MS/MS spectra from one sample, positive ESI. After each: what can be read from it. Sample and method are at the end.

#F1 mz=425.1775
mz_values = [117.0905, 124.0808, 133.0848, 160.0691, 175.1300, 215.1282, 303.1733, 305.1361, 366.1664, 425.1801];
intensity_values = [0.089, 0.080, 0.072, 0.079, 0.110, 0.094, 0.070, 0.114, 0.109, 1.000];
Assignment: Tentative composition C19H30NaO9+. This ion alone may not settle the call. Eluted at 4.1 min.

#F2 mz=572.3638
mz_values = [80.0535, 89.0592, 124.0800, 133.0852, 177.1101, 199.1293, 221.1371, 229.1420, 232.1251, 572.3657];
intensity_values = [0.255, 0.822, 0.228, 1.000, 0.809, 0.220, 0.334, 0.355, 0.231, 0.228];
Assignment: Tentative composition C26H54NO12+. Eluted at 4.1 min.

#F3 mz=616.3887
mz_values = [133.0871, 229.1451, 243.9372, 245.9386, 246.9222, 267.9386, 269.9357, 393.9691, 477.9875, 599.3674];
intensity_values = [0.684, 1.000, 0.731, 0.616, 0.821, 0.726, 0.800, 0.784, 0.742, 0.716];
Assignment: Tentative composition C28H58NO13+. A better scan would help confirm this. Some main peaks are unassigned, so the spectrum may be mixed. Eluted at 4.1 min.

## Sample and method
Sample origin: Homo sapiens
Acquired on: maXis
Study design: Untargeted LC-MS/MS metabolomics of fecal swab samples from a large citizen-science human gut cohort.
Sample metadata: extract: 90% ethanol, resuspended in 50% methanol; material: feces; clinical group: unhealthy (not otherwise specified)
Title: AmericanGut3K dataset
